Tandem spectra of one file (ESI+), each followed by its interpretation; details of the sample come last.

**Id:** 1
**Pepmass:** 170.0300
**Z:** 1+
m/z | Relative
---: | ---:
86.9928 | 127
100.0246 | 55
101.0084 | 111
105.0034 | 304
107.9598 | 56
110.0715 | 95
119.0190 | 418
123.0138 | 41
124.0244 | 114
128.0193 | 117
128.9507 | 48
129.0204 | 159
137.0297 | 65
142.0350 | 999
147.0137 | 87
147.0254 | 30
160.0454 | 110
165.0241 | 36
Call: Precursor loses CO to 142.0350, C2H2O to 128.0193, CH2O2 to 124.0244. Elutes at 1.0 min.

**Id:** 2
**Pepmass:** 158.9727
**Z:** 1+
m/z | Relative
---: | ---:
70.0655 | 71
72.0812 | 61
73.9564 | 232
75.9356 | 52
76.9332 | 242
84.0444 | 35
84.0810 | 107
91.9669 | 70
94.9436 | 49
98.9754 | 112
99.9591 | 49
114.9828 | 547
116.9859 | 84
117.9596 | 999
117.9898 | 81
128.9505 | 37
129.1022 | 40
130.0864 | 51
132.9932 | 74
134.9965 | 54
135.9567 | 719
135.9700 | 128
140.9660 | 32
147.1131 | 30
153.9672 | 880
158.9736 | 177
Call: Reads as inorganic or metal-containing ion. Elutes at 1.0 min.

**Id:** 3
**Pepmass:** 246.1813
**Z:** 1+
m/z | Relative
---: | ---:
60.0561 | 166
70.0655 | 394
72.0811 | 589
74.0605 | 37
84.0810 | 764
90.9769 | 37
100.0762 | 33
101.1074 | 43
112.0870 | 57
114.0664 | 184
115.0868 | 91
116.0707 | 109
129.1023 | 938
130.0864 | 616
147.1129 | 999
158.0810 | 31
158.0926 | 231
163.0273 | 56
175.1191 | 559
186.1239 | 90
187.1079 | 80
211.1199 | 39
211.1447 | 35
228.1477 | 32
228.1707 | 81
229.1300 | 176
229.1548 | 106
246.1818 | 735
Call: Tentatively Valyllysine, CC(C)C(N)C(=O)NC(CCCCN)C(=O)O or a related isomer (C11H23N3O3, [M+H]+). Class: Carboxylic acids and derivatives. Elutes at 1.0 min.
Annotated peaks: 246.1818: precursor | 229.1548: C11H21N2O3+ loss of NH3 | 228.1707: C11H22N3O2+ loss of H2O | 187.1079: C8H15N2O3+ loss of C3H9N | 186.1239: C8H16N3O2+ loss of C3H8O | 158.0926: C6H12N3O2+ loss of C5H12O | 147.1129: C6H15N2O2+ loss of C5H9NO | 130.0864: C6H12NO2+ | 129.1023: C6H13N2O+ | 116.0707: C5H10NO2+ | 115.0868: C5H11N2O+ | 114.0664: C4H8N3O+ | 112.0870: C5H10N3+ | 101.1074: C5H13N2+ | 84.0810: C5H10N+ | 72.0811: C4H10N+ | 70.0655: C4H8N+
Chance of each structure for C11H23N3O3 [M+H]+: 58% Valyllysine, CC(C)C(N)C(=O)NC(CCCCN)C(=O)O | 42% none of these

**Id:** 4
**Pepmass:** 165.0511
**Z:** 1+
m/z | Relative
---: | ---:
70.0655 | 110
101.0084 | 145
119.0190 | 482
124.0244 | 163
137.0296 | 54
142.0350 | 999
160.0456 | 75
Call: Likely magnesium adduct ion: MgC6H9N2O2+. Elutes at 1.0 min.

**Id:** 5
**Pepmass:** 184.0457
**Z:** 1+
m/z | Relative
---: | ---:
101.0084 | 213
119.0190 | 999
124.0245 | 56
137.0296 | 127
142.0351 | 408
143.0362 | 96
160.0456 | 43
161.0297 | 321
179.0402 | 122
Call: Likely magnesium adduct ion: MgC6H10NO4+. Elutes at 1.0 min.

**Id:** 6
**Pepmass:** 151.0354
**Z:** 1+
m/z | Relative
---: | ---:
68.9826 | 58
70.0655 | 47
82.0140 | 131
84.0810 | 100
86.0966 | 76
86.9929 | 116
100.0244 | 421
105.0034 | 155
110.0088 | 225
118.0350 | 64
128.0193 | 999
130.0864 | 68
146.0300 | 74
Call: Likely magnesium adduct ion: MgC5H7N2O2+. Elutes at 1.0 min.

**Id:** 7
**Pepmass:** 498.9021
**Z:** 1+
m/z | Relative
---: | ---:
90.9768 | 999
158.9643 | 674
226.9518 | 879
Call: Likely salt cluster ion: C7H3O10F6Na6+. Elutes at 1.1 min.

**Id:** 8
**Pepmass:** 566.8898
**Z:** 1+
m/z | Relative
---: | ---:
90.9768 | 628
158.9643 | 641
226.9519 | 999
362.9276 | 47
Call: Reads as inorganic or metal-containing ion. Elutes at 1.1 min.

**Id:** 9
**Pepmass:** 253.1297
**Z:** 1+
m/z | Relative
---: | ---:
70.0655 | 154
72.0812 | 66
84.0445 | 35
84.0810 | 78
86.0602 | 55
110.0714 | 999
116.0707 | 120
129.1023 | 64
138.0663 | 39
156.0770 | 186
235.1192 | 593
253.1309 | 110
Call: Tentatively Histidylproline, NC(Cc1c[nH]cn1)C(=O)N1CCCC1C(=O)O or a related isomer (C11H16N4O3, [M+H]+). Class: Carboxylic acids and derivatives. Elutes at 1.1 min.
Annotated peaks: 253.1309: precursor | 235.1192: C11H15N4O2+ loss of H2O | 156.0770: C6H10N3O2+ loss of C5H7NO | 129.1023: C6H13N2O+ | 116.0707: C5H10NO2+ | 110.0714: C5H8N3+ | 86.0602: C4H8NO+ | 84.0810: C5H10N+ | 72.0812: C4H10N+ | 70.0655: C4H8N+
Chance of each structure for C11H16N4O3 [M+H]+: 53% Histidylproline, NC(Cc1c[nH]cn1)C(=O)N1CCCC1C(=O)O | 3% Pro-His, O=C(O)C(Cc1cnc[nH]1)NC(=O)C1CCCN1 | 44% none of these

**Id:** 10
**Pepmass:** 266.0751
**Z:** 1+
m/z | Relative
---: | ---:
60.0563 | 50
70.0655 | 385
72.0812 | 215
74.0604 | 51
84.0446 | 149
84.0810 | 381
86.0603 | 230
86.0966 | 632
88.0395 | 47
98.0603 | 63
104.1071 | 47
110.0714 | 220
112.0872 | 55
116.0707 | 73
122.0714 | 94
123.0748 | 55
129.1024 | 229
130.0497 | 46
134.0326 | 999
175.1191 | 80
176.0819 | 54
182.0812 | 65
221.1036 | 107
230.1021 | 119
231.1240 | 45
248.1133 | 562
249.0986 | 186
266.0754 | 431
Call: Tentative composition C9H13N3NaO5+. The call may need more than this one scan. Elutes at 1.1 min.
Annotated peaks: 266.0754: precursor | 182.0812: C9H12NO3+ loss of HN2NaO2 | 134.0326: C4H5N3NaO+ | 130.0497: C5H8NO3+ | 129.1024: C6H13N2O+ | 122.0714: C6H8N3+ | 116.0707: C5H10NO2+ | 112.0872: C5H10N3+ | 110.0714: C5H8N3+ | 98.0603: C5H8NO+ | 88.0395: C3H6NO2+ | 86.0966: C5H12N+ | 86.0603: C4H8NO+ | 84.0810: C5H10N+ | 84.0446: C4H6NO+ | 74.0604: C3H8NO+ | 72.0812: C4H10N+ | 70.0655: C4H8N+
Chance of each structure for C9H13N3O5 [M+Na]+: 43% gamma-Glutamyl-beta-cyanoalanine, N#CCC(NC(=O)CCC(N)C(=O)O)C(=O)O | 57% none of these

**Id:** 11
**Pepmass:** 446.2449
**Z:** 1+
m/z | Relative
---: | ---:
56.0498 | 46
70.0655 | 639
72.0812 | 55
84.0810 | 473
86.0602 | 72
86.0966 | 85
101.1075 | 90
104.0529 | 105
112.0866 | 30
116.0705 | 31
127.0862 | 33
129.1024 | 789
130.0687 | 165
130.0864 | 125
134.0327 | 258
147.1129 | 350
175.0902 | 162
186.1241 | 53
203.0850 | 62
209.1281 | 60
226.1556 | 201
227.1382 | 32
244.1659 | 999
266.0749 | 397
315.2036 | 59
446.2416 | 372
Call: C19H36N5O5S+; most likely C19H35N5O5S as [M+H]+. No structure assigned. Class: Polypeptides. A better scan would help confirm this. Elutes at 1.1 min.
Annotated peaks: 446.2416: precursor | 315.2036: C14H27N4O4+ | 244.1659: C11H22N3O3+ | 226.1556: C11H20N3O2+ | 209.1281: C11H17N2O2+ | 186.1241: C8H16N3O2+ | 175.0902: C7H15N2OS+ | 147.1129: C6H15N2O2+ | 130.0864: C6H12NO2+ | 130.0687: C6H12NS+ | 129.1024: C6H13N2O+ | 104.0529: C4H10NS+ | 101.1075: C5H13N2+ | 86.0966: C5H12N+ | 86.0602: C4H8NO+ | 84.0810: C5H10N+ | 72.0812: C4H10N+ | 70.0655: C4H8N+ | 56.0498: C3H6N+
Chance of each structure for C19H35N5O5S [M+H]+: 19% CSCCC(N)C(=O)NC(C)C(=O)N1CCCC1C(=O)NC(CCCCN)C(=O)O (in silico) | 81% none of these

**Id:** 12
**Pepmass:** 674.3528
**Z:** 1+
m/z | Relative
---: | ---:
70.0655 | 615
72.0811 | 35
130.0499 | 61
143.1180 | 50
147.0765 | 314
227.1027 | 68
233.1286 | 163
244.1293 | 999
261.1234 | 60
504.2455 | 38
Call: Tentatively CC(N)C(=O)NC(C(=O)N1CCCC1C(=O)NC(Cc1ccc(O)cc1)C(=O)N1CCCC1C(=O)NC(CCC(N)=O)C(=O)O)C(C)C or a related isomer (C32H47N7O9, [M+H]+). Class: Carboxylic acids and derivatives. Elutes at 1.2 min.
Annotated peaks: 261.1234: C14H17N2O3+ | 244.1293: C10H18N3O4+ | 233.1286: C13H17N2O2+ | 227.1027: C10H15N2O4+ | 147.0765: C5H11N2O3+ | 143.1180: C7H15N2O+ | 130.0499: C5H8NO3+ | 70.0655: C4H8N+
Chance of each structure for C32H47N7O9 [M+H]+: 34% CC(N)C(=O)NC(C(=O)N1CCCC1C(=O)NC(Cc1ccc(O)cc1)C(=O)N1CCCC1C(=O)NC(CCC(N)=O)C(=O)O)C(C)C | 66% none of these

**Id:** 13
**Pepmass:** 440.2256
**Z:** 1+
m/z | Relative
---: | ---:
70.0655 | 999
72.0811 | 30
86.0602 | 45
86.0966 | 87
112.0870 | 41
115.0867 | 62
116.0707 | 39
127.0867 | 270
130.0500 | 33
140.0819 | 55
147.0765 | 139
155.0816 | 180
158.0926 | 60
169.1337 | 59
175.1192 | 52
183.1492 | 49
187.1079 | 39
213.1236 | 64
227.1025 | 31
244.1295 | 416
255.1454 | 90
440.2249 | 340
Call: C18H30N7O6+; most likely C18H29N7O6 as [M+H]+. No structure assigned. Class: Polypeptides. A better scan would help confirm this. Elutes at 1.2 min.
Annotated peaks: 440.2249: precursor | 255.1454: C11H19N4O3+ | 244.1295: C10H18N3O4+ | 213.1236: C10H17N2O3+ | 183.1492: C10H19N2O+ | 175.1192: C6H15N4O2+ | 169.1337: C9H17N2O+ | 158.0926: C6H12N3O2+ | 155.0816: C7H11N2O2+ | 147.0765: C5H11N2O3+ | 140.0819: C6H10N3O+ | 127.0867: C6H11N2O+ | 115.0867: C5H11N2O+ | 112.0870: C5H10N3+ | 86.0966: C5H12N+ | 86.0602: C4H8NO+ | 70.0655: C4H8N+
Chance of each structure for C18H29N7O6 [M+H]+: 13% N=C(N)NCCCC(NC(=O)C1CCCN1C(=O)CNC(=O)C1CCC(=O)N1)C(=O)O (in silico) | 87% none of these

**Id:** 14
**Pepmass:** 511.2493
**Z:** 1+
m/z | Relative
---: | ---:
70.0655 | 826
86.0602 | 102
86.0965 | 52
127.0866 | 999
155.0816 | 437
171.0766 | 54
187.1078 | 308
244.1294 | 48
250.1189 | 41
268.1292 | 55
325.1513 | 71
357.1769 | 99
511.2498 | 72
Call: Tentatively CC(NC(=O)C1CCCN1C(=O)CNC(=O)C1CC(O)CN1C(=O)C1CCCN1C(=O)CN)C(=O)O or a related isomer (C22H34N6O8, [M+H]+). Class: Polypeptides. Elutes at 1.2 min.
Annotated peaks: 511.2498: precursor | 357.1769: C15H25N4O6+ | 325.1513: C14H21N4O5+ | 268.1292: C12H18N3O4+ | 250.1189: C12H16N3O3+ | 244.1294: C10H18N3O4+ | 187.1078: C8H15N2O3+ | 171.0766: C7H11N2O3+ | 155.0816: C7H11N2O2+ | 127.0866: C6H11N2O+ | 86.0965: C5H12N+ | 86.0602: C4H8NO+ | 70.0655: C4H8N+
Chance of each structure for C22H34N6O8 [M+H]+: 65% CC(NC(=O)C1CCCN1C(=O)CNC(=O)C1CC(O)CN1C(=O)C1CCCN1C(=O)CN)C(=O)O | 35% none of these

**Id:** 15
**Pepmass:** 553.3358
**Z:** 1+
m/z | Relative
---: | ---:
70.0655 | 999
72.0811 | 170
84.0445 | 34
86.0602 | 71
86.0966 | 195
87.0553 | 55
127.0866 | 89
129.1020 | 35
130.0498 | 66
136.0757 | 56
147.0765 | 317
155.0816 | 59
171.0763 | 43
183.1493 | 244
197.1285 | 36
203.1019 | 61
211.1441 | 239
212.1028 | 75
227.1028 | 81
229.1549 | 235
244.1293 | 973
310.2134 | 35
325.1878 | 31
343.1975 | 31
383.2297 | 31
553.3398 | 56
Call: Tentatively CC(C)CC(N)C(=O)N1CCCC1C(=O)NC(C(=O)N1CCCC1C(=O)NC(CCC(N)=O)C(=O)O)C(C)C or a related isomer (C26H44N6O7, [M+H]+). Elutes at 1.3 min.
Annotated peaks: 553.3398: precursor | 244.1293: C10H18N3O4+ | 229.1549: C11H21N2O3+ | 227.1028: C10H15N2O4+ | 212.1028: C9H14N3O3+ | 211.1441: C11H19N2O2+ | 203.1019: C8H15N2O4+ | 183.1493: C10H19N2O+ | 171.0763: C7H11N2O3+ | 155.0816: C7H11N2O2+ | 147.0765: C5H11N2O3+ | 136.0757: C8H10NO+ | 130.0498: C5H8NO3+ | 127.0866: C6H11N2O+ | 87.0553: C3H7N2O+ | 86.0966: C5H12N+ | 86.0602: C4H8NO+ | 72.0811: C4H10N+ | 70.0655: C4H8N+
Chance of each structure for C26H44N6O7 [M+H]+: 32% CC(C)CC(N)C(=O)N1CCCC1C(=O)NC(C(=O)N1CCCC1C(=O)NC(CCC(N)=O)C(=O)O)C(C)C | 68% none of these

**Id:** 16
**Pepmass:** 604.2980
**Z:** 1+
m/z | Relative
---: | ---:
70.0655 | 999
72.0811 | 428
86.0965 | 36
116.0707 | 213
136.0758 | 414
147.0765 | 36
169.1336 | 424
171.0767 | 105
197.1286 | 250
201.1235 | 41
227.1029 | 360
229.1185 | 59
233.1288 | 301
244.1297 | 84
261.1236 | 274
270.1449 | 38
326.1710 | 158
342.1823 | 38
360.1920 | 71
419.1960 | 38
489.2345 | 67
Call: Tentatively beta-casochemotide-1, CC(C)C(NC(=O)C1CCCN1C(=O)C(N)Cc1ccc(O)cc1)C(=O)NC(CCC(=O)O)C(=O)N1CCCC1C(=O)O or a related isomer (C29H41N5O9, [M+H]+). Class: Polypeptides. Elutes at 1.3 min.
Annotated peaks: 489.2345: C24H33N4O7+ | 360.1920: C19H26N3O4+ | 326.1710: C15H24N3O5+ | 261.1236: C14H17N2O3+ | 244.1297: C10H18N3O4+ | 233.1288: C13H17N2O2+ | 229.1185: C10H17N2O4+ | 227.1029: C10H15N2O4+ | 201.1235: C9H17N2O3+ | 197.1286: C10H17N2O2+ | 171.0767: C7H11N2O3+ | 169.1336: C9H17N2O+ | 136.0758: C8H10NO+ | 116.0707: C5H10NO2+ | 72.0811: C4H10N+ | 70.0655: C4H8N+
Chance of each structure for C29H41N5O9 [M+H]+: 45% beta-casochemotide-1, CC(C)C(NC(=O)C1CCCN1C(=O)C(N)Cc1ccc(O)cc1)C(=O)NC(CCC(=O)O)C(=O)N1CCCC1C(=O)O | 55% none of these

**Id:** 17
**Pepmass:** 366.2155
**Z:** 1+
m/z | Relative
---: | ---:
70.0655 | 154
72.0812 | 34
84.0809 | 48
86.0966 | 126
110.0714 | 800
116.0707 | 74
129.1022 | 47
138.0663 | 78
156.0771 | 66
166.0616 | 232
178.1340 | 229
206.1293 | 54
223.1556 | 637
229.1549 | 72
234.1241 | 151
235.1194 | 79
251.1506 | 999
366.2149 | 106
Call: Tentatively CC(C)CC(N)C(=O)NC(Cc1cnc[nH]1)C(=O)N1CCCC1C(=O)O or a related isomer (C17H27N5O4, [M+H]+). Elutes at 1.5 min.
Annotated peaks: 366.2149: precursor | 251.1506: C12H19N4O2+ | 235.1194: C11H15N4O2+ | 234.1241: C12H16N3O2+ | 229.1549: C11H21N2O3+ | 223.1556: C11H19N4O+ | 206.1293: C11H16N3O+ | 178.1340: C10H16N3+ | 166.0616: C7H8N3O2+ | 156.0771: C6H10N3O2+ | 138.0663: C6H8N3O+ | 129.1022: C6H13N2O+ | 116.0707: C5H10NO2+ | 110.0714: C5H8N3+ | 86.0966: C5H12N+ | 84.0809: C5H10N+ | 70.0655: C4H8N+
Chance of each structure for C17H27N5O4 [M+H]+: 39% CC(C)CC(N)C(=O)NC(Cc1cnc[nH]1)C(=O)N1CCCC1C(=O)O | 17% CCC(C)C(N)C(=O)NC(Cc1cnc[nH]1)C(=O)N1CCCC1C(=O)O | 44% none of these

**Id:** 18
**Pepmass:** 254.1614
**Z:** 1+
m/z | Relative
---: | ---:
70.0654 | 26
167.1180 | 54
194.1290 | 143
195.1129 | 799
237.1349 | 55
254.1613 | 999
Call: Tentatively Verpacamide A, NC(N)=NCCCC1NC(=O)C2CCCN2C1=O or a related isomer (C11H19N5O2, [M+H]+). Class: Carboxylic acids and derivatives. Elutes at 1.5 min.
Annotated peaks: 254.1613: precursor | 237.1349: C11H17N4O2+ loss of NH3 | 195.1129: C10H15N2O2+ loss of CH5N3 | 194.1290: C10H16N3O+ loss of CH4N2O | 167.1180: C9H15N2O+ loss of C2H5N3O
Chance of each structure for C11H19N5O2 [M+H]+: 60% Verpacamide A, NC(N)=NCCCC1NC(=O)C2CCCN2C1=O | 40% none of these

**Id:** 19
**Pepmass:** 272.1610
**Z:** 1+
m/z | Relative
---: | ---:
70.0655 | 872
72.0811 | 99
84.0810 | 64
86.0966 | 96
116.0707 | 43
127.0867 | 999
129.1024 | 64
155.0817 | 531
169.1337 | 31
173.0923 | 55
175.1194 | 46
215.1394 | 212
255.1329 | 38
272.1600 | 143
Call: Tentatively Gly-Pro-Val, CC(C)C(NC(=O)C1CCCN1C(=O)CN)C(=O)O or a related isomer (C12H21N3O4, [M+H]+). Class: Polypeptides. Elutes at 1.5 min.
Annotated peaks: 272.1600: precursor | 215.1394: C10H19N2O3+ loss of C2H3NO | 173.0923: C7H13N2O3+ loss of C5H9NO | 155.0817: C7H11N2O2+ | 129.1024: C6H13N2O+ | 127.0867: C6H11N2O+ | 116.0707: C5H10NO2+ | 86.0966: C5H12N+ | 84.0810: C5H10N+ | 72.0811: C4H10N+ | 70.0655: C4H8N+
Chance of each structure for C12H21N3O4 [M+H]+: 68% Gly-Pro-Val, CC(C)C(NC(=O)C1CCCN1C(=O)CN)C(=O)O | 32% none of these

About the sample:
Organism: Bacteroides thetaiotaomicron
Acquired on: Q Exactive
Sample metadata: medium: PSB; time: 0 h; method: C18 reverse phase, positive mode, Q Exactive; strain: VPI-5482; extract: C18 SPE, methanol-water (1:1); treatment: Tomato extract
Dataset: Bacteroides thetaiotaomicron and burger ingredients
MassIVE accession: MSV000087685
